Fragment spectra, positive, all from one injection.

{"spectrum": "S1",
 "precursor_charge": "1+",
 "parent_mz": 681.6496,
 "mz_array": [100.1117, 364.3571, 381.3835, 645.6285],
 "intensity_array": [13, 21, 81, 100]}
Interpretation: [M+H]+ of C42H84N2O4; a weak lead is CCCCCCC(O)CCCCCCCCCCC(=O)NCCCCCCNC(=O)CCCCCCCCCCC(O)CCCCCC or something close to it. Class: Fatty Acyls. (p = 0.58). It comes off at 32.9 min.
Chance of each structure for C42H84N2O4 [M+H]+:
- CCCCCCC(O)CCCCCCCCCCC(=O)NCCCCCCNC(=O)CCCCCCCCCCC(O)CCCCCC, p=0.58
- none of these, p=0.42
Peak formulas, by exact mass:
- 645.6285 C42H81N2O2+ loss of 2 H2O
- 381.3835 C24H49N2O+
- 364.3571 C24H46NO+
- 100.1117 C6H14N+

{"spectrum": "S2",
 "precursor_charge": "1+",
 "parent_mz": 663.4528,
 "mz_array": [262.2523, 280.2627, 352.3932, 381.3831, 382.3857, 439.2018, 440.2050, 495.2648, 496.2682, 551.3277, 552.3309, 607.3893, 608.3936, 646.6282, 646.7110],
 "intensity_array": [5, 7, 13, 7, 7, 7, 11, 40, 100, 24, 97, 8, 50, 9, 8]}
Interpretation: Ion formula C42H64O4P+; adduct and structure open. It comes off at 33.1 min.

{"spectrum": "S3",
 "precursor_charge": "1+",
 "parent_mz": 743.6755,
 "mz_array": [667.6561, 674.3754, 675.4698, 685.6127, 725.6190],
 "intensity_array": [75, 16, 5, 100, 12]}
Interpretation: Best ion formula, uncertain: C49H88N2NaO+. A better scan would help confirm this. It comes off at 33.3 min.

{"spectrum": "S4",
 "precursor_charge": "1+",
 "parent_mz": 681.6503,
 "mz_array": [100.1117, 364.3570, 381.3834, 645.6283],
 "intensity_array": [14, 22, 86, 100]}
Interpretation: [M+H]+ of C42H84N2O4; a weak lead is CCCCCCC(O)CCCCCCCCCCC(=O)NCCCCCCNC(=O)CCCCCCCCCCC(O)CCCCCC or something close to it. Class: Fatty Acyls. (p = 0.58). It comes off at 33.6 min.
Chance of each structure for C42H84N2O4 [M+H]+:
- CCCCCCC(O)CCCCCCCCCCC(=O)NCCCCCCNC(=O)CCCCCCCCCCC(O)CCCCCC, p=0.58
- none of these, p=0.42
Peak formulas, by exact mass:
- 645.6283 C42H81N2O2+ loss of 2 H2O
- 381.3834 C24H49N2O+
- 364.3570 C24H46NO+
- 100.1117 C6H14N+

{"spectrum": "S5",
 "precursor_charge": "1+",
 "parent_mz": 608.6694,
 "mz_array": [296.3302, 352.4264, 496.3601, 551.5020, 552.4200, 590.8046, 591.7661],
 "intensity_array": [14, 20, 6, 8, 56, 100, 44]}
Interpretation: Likely inorganic or metal-containing ion. (p = 0.80). It comes off at 33.7 min.

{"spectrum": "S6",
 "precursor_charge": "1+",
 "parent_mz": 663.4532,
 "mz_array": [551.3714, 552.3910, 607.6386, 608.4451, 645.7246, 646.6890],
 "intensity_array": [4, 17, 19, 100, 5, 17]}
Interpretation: Ion formula C42H64O4P+; adduct and structure open. A better scan would help confirm this. Some main peaks are unassigned, so the spectrum may be mixed. It comes off at 34.0 min.

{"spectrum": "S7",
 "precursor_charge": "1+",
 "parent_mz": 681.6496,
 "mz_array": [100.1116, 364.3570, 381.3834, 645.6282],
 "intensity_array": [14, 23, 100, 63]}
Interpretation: [M+H]+ of C42H84N2O4; a weak lead is CCCCCCC(O)CCCCCCCCCCC(=O)NCCCCCCNC(=O)CCCCCCCCCCC(O)CCCCCC or something close to it. Class: Fatty Acyls. (p = 0.59). It comes off at 34.0 min.
Chance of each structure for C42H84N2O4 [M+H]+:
- CCCCCCC(O)CCCCCCCCCCC(=O)NCCCCCCNC(=O)CCCCCCCCCCC(O)CCCCCC, p=0.59
- none of these, p=0.41
Peak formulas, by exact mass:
- 645.6282 C42H81N2O2+ loss of 2 H2O
- 381.3834 C24H49N2O+
- 364.3570 C24H46NO+
- 100.1116 C6H14N+

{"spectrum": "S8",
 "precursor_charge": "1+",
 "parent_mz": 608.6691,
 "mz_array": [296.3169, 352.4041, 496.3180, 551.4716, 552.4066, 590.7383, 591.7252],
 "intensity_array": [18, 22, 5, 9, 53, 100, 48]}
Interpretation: Likely inorganic or metal-containing ion. A better scan would help confirm this. (p = 0.78). It comes off at 33.2 min.

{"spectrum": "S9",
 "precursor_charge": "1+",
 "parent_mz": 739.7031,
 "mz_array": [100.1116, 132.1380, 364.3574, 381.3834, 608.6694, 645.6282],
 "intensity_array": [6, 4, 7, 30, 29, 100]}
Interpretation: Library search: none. Candidate ion formulas, none certain: C49H91N2O2+, score 0.52. Assuming C49H91N2O2+: assigned ions: 645.6282 C42H81N2O2+, 608.6694 C41H86NO+, 381.3834 C24H49N2O+, 364.3574 C24H46NO+, 132.1380 C7H18NO+, 100.1116 C6H14N+. It comes off at 33.6 min.

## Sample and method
Source given for the study: soil microbial community
MS platform: LTQ Orbitrap Velos Pro
Preparation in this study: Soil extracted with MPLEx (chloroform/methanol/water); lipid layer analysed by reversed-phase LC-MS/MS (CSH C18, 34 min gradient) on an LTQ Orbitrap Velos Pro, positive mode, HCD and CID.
This injection: time: 180 min after wet-up; material: arid grassland soil; method: LC-MS/MS positive mode, reversed-phase lipidomics; treatment: rewetting with water to 19% gravimetric water
Title: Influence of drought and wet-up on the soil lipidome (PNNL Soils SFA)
Tags: soil lipidomics, drought, wet-up
